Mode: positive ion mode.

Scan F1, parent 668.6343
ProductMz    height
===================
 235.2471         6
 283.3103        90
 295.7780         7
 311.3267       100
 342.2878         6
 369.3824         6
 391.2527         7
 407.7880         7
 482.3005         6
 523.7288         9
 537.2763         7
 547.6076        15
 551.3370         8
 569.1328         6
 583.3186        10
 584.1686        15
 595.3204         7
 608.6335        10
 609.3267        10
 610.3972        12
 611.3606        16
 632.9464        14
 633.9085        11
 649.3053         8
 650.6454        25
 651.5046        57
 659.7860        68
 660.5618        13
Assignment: Ion formula probably C45H82NO2+. A better scan would help confirm this. RT 1745 s.

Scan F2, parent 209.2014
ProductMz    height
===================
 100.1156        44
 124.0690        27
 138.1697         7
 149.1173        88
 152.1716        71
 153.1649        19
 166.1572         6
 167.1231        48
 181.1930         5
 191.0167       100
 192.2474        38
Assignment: Ion formula C13H25N2+; adduct and structure open. A better scan would help confirm this. RT 1749 s.

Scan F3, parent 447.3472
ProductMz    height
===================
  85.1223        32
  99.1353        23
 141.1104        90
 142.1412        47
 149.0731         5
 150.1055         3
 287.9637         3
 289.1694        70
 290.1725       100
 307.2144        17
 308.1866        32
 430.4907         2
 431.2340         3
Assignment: Ion formula probably C28H47O4+. A better scan would help confirm this. Some main peaks are unassigned, so the spectrum may be mixed. RT 1752 s.

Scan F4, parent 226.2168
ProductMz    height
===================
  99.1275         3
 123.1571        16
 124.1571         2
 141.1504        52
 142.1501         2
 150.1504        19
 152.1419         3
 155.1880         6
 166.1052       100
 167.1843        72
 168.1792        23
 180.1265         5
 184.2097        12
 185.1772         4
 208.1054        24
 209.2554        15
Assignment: Ion formula probably C14H28NO+. A better scan would help confirm this. RT 1754 s.

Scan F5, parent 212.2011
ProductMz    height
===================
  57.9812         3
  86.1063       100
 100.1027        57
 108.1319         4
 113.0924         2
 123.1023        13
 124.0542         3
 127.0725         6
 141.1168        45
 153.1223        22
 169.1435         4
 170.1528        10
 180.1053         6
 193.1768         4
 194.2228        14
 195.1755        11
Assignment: Ion formula probably C13H26NO+. Some main peaks are unassigned, so the spectrum may be mixed. RT 1756 s.

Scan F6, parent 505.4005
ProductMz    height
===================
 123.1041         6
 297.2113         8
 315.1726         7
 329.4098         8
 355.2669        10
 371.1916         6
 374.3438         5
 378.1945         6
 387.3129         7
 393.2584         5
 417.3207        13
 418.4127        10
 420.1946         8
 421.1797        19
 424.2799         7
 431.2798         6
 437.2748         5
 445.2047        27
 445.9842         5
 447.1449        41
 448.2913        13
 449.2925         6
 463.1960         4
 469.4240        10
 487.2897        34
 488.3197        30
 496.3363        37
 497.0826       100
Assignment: Ion formula probably C30H53N2O4+. A better scan would help confirm this. RT 1759 s.

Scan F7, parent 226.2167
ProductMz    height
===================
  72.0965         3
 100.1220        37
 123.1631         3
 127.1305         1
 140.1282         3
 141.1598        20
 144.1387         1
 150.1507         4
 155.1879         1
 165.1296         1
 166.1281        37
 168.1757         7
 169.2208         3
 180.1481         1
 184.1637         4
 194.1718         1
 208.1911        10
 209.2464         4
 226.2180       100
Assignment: Ion formula probably C14H28NO+. A better scan would help confirm this. RT 1764 s.

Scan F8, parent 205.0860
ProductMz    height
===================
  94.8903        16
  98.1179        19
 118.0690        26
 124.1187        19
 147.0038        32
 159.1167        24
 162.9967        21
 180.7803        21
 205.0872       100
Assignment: Ion formula probably C12H13O3+. A better scan would help confirm this. RT 1765 s.

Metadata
Organism: Homo sapiens
Mass spectrometer: LTQ Velos ETD
Preparation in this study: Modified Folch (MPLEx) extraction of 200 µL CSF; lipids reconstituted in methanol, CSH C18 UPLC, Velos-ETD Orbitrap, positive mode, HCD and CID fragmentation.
Material: cerebrospinal fluid
Method: lipidomics LC-MS/MS positive mode
Clinical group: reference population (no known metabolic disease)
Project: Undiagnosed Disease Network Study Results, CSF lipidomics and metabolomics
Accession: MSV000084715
